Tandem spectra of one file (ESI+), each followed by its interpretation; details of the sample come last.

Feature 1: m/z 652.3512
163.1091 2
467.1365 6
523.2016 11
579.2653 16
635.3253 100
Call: Ion formula probably C34H56NO7P2+. (p = 0.57). It comes off at 229 s.
Annotated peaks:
467.1365 C22H29O7P2+ (loss of C12H27N)
523.2016 C26H37O7P2+ (loss of C8H19N)
579.2653 C30H45O7P2+ (loss of C4H11N)
635.3253 C34H53O7P2+ (loss of NH3)

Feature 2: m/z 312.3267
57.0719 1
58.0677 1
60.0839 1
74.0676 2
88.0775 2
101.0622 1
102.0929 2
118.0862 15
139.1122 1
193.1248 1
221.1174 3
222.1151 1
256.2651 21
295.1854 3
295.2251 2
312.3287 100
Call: Ion formula probably C20H42NO+. This spectrum alone may not be enough to confirm it. It comes off at 228 s.

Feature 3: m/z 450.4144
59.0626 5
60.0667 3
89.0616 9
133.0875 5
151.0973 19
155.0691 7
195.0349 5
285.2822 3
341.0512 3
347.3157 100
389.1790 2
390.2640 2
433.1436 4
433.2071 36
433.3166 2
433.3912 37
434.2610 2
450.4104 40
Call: Ion C25H56NO5+, likely [M+NH4]+ of C25H52O5; structure open. (p = 0.79). It comes off at 231 s.
Annotated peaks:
151.0973 C6H15O4+
347.3157 C20H43O4+ (loss of C5H13NO)
433.3912 C25H53O5+ (loss of NH3)

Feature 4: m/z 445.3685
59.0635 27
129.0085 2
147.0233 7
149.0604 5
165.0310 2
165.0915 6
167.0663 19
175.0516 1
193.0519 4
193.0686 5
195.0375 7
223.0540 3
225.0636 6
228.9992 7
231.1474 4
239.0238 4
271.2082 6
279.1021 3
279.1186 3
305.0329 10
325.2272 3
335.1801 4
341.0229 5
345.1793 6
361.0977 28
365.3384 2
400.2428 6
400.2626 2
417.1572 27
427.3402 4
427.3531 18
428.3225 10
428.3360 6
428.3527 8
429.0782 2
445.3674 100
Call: Ion formula probably C29H49O3+. This spectrum alone may not be enough to confirm it. It comes off at 231 s.

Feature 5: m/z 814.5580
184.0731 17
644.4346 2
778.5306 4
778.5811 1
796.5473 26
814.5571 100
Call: Ion formula probably C44H81NO10P+. (p = 0.83). It comes off at 232 s.
Annotated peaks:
184.0731 C5H15NO4P+
796.5473 C44H79NO9P+ (loss of H2O)
814.5571 C44H81NO10P+ (precursor)

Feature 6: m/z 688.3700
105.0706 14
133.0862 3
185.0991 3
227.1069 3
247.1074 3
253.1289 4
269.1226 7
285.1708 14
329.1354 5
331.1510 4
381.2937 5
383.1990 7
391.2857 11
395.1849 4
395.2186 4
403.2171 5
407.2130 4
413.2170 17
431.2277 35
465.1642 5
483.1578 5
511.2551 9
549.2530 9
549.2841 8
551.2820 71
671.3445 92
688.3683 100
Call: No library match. Formula: undetermined. Precursor loses NH3 to 671.3445. Fragments with one fitting formula: 105.0706 C8H9+. It comes off at 224 s.

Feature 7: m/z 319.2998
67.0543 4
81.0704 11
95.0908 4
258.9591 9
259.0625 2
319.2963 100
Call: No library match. Formula: undetermined. Fragments with one fitting formula: 81.0704 C6H9+, 67.0543 C5H7+. It comes off at 235 s.

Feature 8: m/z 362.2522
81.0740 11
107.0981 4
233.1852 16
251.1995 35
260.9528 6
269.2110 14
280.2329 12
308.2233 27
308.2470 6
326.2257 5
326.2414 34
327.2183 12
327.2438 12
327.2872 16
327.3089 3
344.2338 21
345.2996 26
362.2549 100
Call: Ion formula C18H36NO6+; adduct and structure open. A better scan would help confirm this. It comes off at 228 s.

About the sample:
Sample origin: Homo sapiens
Study design: Serum from breast cancer patients was profiled by untargeted metabolomics and lipidomics before and after 3 months of aromatase inhibitor therapy. Half of the patients stopped treatment within 6 months because of arthralgia; the other half stayed on therapy for at least 24 months without significant arthralgia. The aim is to find the effects of therapy and profile changes linked to symptoms.
Material: serum
Method: positive mode
Clinical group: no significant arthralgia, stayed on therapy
Time: baseline
Treatment: before aromatase inhibitor therapy
Title: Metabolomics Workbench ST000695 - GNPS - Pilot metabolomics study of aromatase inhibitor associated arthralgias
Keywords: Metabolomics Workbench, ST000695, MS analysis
